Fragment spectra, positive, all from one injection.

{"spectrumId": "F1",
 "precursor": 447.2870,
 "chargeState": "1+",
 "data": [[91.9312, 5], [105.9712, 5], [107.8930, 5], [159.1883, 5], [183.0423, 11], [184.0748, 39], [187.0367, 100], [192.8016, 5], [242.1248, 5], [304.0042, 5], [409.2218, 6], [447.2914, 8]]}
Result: Not annotated. Eluted at 526 s.

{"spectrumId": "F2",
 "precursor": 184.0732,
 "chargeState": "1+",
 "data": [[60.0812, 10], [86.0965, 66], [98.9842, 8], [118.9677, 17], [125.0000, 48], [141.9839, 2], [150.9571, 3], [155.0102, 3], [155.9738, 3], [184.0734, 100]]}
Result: Ion formula C5H15NO4P+; adduct and structure open. Estimated probability 1.00. Eluted at 528 s.
Peak assignments: m/z 60.0812 C3H10N+ loss of C2H5O4P | m/z 86.0965 C5H12N+ loss of H3PO4 | m/z 98.9842 H4O4P+ loss of C5H11N | m/z 125.0000 C2H6O4P+ loss of C3H9N | m/z 184.0734 precursor
Ranked candidates for C5H14NO4P [M]+: Phosphocholine, C[N+](C)(C)CCOP(=O)([O-])O 0.47 | other 0.53

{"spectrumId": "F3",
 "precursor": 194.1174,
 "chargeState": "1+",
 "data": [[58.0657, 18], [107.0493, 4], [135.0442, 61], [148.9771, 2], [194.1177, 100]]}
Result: [M]+ of C11H16NO2; best candidate, uncertain: (4-carboxyphenyl)methyl-trimethylazanium, C[N+](C)(C)Cc1ccc(C(=O)O)cc1. Estimated probability 0.58. Eluted at 531 s.
Peak assignments: m/z 58.0657 C3H8N+ loss of C8H8O2 | m/z 107.0493 C7H7O+ loss of C4H9NO | m/z 135.0442 C8H7O2+ loss of C3H9N | m/z 194.1177 precursor
Ranked candidates for C11H16NO2 [M]+: (4-carboxyphenyl)methyl-trimethylazanium, C[N+](C)(C)Cc1ccc(C(=O)O)cc1 0.58 | (3-carboxyphenyl)methyl-trimethylazanium, C[N+](C)(C)Cc1cccc(C(=O)O)c1 0.06 | other 0.36

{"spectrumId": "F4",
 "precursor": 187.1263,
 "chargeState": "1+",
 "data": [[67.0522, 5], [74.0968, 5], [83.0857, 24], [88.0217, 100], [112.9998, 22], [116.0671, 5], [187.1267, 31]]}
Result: [M+H]+ of C9H18N2S; best candidate, uncertain: 3-cyclohexyl-1,1-dimethylthiourea, CN(C)C(=S)NC1CCCCC1. Estimated probability 0.59. Eluted at 539 s.
Peak assignments: m/z 74.0968 C4H12N+ loss of C5H7NS | m/z 83.0857 C6H11+ loss of C3H8N2S | m/z 88.0217 C3H6NS+ loss of C6H13N | m/z 187.1267 precursor
Ranked candidates for C9H18N2S [M+H]+: 3-cyclohexyl-1,1-dimethylthiourea, CN(C)C(=S)NC1CCCCC1 0.59 | other 0.41

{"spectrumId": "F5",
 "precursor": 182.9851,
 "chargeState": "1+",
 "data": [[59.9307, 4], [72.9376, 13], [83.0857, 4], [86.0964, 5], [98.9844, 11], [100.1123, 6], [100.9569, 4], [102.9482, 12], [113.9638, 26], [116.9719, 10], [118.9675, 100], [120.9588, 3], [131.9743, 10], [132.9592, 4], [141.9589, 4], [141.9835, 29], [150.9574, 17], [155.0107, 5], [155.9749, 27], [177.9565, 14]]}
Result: Likely inorganic or metal-containing ion. Estimated probability 0.80. Eluted at 540 s.

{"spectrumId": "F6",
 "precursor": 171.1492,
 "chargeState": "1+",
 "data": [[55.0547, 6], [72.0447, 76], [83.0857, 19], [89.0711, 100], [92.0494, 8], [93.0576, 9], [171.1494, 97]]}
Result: [M+H]+ of C9H18N2O; best candidate, uncertain: 3-Cyclohexyl-1,1-dimethylurea, CN(C)C(=O)NC1CCCCC1. Estimated probability 0.58. Eluted at 540 s.
Peak assignments: m/z 55.0547 C4H7+ loss of C5H12N2O | m/z 72.0447 C3H6NO+ loss of C6H13N | m/z 83.0857 C6H11+ loss of C3H8N2O | m/z 89.0711 C3H9N2O+ loss of C6H10 | m/z 92.0494 C6H6N+ loss of C3H13NO | m/z 171.1494 precursor
Ranked candidates for C9H18N2O [M+H]+: 3-Cyclohexyl-1,1-dimethylurea, CN(C)C(=O)NC1CCCCC1 0.58 | other 0.42

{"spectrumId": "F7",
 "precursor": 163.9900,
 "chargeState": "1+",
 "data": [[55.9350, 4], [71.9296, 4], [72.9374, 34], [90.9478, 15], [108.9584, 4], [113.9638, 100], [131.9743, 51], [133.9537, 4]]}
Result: Likely inorganic or metal-containing ion. Estimated probability 0.80. Eluted at 544 s.

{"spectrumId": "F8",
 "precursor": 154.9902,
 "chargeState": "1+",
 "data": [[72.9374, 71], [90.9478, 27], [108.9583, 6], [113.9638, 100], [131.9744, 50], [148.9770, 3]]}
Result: Likely inorganic or metal-containing ion. Estimated probability 0.80. Eluted at 546 s.

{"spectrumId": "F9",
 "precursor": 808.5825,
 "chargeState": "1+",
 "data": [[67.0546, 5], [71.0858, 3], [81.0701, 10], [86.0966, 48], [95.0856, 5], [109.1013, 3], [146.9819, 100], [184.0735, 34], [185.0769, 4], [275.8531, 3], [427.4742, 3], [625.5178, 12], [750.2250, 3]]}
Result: Ion C44H84NNaO8P+, likely [M+Na]+ of C44H84NO8P; structure open. Likely class: Glycerophospholipids. Estimated probability 0.84. Eluted at 548 s.
Peak assignments: m/z 67.0546 C5H7+ | m/z 81.0701 C6H9+ | m/z 86.0966 C5H12N+ | m/z 95.0856 C7H11+ | m/z 146.9819 C2H5NaO4P+

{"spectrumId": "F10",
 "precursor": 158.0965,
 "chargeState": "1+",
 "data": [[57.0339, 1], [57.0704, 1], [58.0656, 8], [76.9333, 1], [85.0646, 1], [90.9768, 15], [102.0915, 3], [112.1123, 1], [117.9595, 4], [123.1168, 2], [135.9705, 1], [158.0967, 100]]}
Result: By mass alone: 58.0656 C3H8N+. Eluted at 551 s.

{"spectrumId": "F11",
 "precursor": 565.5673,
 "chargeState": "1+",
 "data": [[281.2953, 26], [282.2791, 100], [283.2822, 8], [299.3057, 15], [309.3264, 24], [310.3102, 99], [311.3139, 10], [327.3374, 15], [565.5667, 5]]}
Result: Likely N-[2-(hexadecanoylamino)ethyl]octadecanamide, CCCCCCCCCCCCCCCCCC(=O)NCCNC(=O)CCCCCCCCCCCCCCC or a close isomer (C36H72N2O2, [M+H]+). Likely class: Fatty Acyls. Estimated probability 0.73. Eluted at 555 s.
Peak assignments: m/z 281.2953 C18H37N2+ | m/z 282.2791 C18H36NO+ | m/z 299.3057 C18H39N2O+ | m/z 309.3264 C20H41N2+ | m/z 310.3102 C20H40NO+ | m/z 327.3374 C20H43N2O+ | m/z 565.5667 precursor
Ranked candidates for C36H72N2O2 [M+H]+: N-[2-(hexadecanoylamino)ethyl]octadecanamide, CCCCCCCCCCCCCCCCCC(=O)NCCNC(=O)CCCCCCCCCCCCCCC 0.73 | other 0.27

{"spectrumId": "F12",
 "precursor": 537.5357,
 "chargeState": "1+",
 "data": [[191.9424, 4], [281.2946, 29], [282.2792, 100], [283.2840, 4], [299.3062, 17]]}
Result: [M+H]+ of C34H68N2O2; a weak lead is N-[2-(hexadecanoylamino)ethyl]hexadecanamide, CCCCCCCCCCCCCCCC(=O)NCCNC(=O)CCCCCCCCCCCCCCC or something close to it. Likely class: Fatty Acyls. Estimated probability 0.51. Eluted at 555 s.
Peak assignments: m/z 281.2946 C18H37N2+ | m/z 282.2792 C18H36NO+ | m/z 299.3062 C18H39N2O+
Ranked candidates for C34H68N2O2 [M+H]+: N-[2-(hexadecanoylamino)ethyl]hexadecanamide, CCCCCCCCCCCCCCCC(=O)NCCNC(=O)CCCCCCCCCCCCCCC 0.39 | other 0.61

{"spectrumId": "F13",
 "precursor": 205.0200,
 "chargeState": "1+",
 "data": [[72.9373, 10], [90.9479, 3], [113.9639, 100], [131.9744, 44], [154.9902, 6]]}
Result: Likely inorganic or metal-containing ion. Estimated probability 0.80. Eluted at 561 s.

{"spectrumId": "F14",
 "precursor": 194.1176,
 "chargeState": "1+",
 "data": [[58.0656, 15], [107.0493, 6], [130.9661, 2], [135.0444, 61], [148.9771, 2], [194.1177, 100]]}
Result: [M]+ of C11H16NO2; best candidate, uncertain: (4-carboxyphenyl)methyl-trimethylazanium, C[N+](C)(C)Cc1ccc(C(=O)O)cc1. Estimated probability 0.58. Eluted at 562 s.
Peak assignments: m/z 58.0656 C3H8N+ loss of C8H8O2 | m/z 107.0493 C7H7O+ loss of C4H9NO | m/z 135.0444 C8H7O2+ loss of C3H9N | m/z 194.1177 precursor
Ranked candidates for C11H16NO2 [M]+: (4-carboxyphenyl)methyl-trimethylazanium, C[N+](C)(C)Cc1ccc(C(=O)O)cc1 0.58 | (3-carboxyphenyl)methyl-trimethylazanium, C[N+](C)(C)Cc1cccc(C(=O)O)c1 0.06 | other 0.36

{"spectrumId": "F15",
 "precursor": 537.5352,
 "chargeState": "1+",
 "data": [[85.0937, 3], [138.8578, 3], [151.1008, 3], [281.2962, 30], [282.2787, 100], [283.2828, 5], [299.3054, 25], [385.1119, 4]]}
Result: [M+H]+ of C34H68N2O2; a weak lead is N-[2-(hexadecanoylamino)ethyl]hexadecanamide, CCCCCCCCCCCCCCCC(=O)NCCNC(=O)CCCCCCCCCCCCCCC or something close to it. Likely class: Fatty Acyls. Estimated probability 0.53. Eluted at 650 s.
Peak assignments: m/z 281.2962 C18H37N2+ | m/z 282.2787 C18H36NO+ | m/z 299.3054 C18H39N2O+
Ranked candidates for C34H68N2O2 [M+H]+: N-[2-(hexadecanoylamino)ethyl]hexadecanamide, CCCCCCCCCCCCCCCC(=O)NCCNC(=O)CCCCCCCCCCCCCCC 0.53 | other 0.47

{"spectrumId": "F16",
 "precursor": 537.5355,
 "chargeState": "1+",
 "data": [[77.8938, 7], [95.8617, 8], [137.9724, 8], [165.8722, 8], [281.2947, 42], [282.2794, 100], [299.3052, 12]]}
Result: [M+H]+ of C34H68N2O2; a weak lead is N-[2-(hexadecanoylamino)ethyl]hexadecanamide, CCCCCCCCCCCCCCCC(=O)NCCNC(=O)CCCCCCCCCCCCCCC or something close to it. Likely class: Fatty Acyls. Estimated probability 0.54. Eluted at 681 s.
Peak assignments: m/z 281.2947 C18H37N2+ | m/z 282.2794 C18H36NO+ | m/z 299.3052 C18H39N2O+
Ranked candidates for C34H68N2O2 [M+H]+: N-[2-(hexadecanoylamino)ethyl]hexadecanamide, CCCCCCCCCCCCCCCC(=O)NCCNC(=O)CCCCCCCCCCCCCCC 0.54 | 2-hexyl-N-[2-(2-hexyldecanoylamino)ethyl]decanamide, CCCCCCCCC(CCCCCC)C(=O)NCCNC(=O)C(CCCCCC)CCCCCCCC 0.04 | other 0.42

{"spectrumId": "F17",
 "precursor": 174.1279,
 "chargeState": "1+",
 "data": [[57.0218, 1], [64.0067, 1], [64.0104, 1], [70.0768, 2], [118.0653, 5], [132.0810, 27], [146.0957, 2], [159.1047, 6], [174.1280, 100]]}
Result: [M+H]+ of C12H15N; best candidate, uncertain: 2,2,4-Trimethyl-1,2-dihydroquinoline, CC1=CC(C)(C)Nc2ccccc21. Estimated probability 0.56. Eluted at 702 s.
Peak assignments: m/z 118.0653 C8H8N+ loss of C4H8 | m/z 132.0810 C9H10N+ loss of C3H6 | m/z 146.0957 C10H12N+ loss of C2H4 | m/z 159.1047 C11H13N+• | m/z 174.1280 precursor
Ranked candidates for C12H15N [M+H]+: 2,2,4-Trimethyl-1,2-dihydroquinoline, CC1=CC(C)(C)Nc2ccccc21 0.56 | other 0.44

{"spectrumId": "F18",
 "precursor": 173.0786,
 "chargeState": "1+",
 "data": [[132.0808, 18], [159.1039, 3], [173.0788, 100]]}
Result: Likely inorganic or metal-containing ion. This scan alone may not settle the call. Estimated probability 0.77. Eluted at 702 s.

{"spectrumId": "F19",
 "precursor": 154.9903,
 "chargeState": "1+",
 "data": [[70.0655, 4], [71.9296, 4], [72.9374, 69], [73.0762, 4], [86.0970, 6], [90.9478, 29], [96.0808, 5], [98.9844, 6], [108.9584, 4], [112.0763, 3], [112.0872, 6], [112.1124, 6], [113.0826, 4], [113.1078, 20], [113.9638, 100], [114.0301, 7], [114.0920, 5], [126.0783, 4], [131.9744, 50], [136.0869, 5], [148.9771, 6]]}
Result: Likely inorganic or metal-containing ion. Estimated probability 0.80. Eluted at 705 s.

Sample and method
Source: Mus musculus
MS platform: Q Exactive
Material: caecum
Method: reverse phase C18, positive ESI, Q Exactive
Extract: methanol-water (1:1)
Data set: ABX 3D Mouse Plates 1-16
Tags: 3DMouse
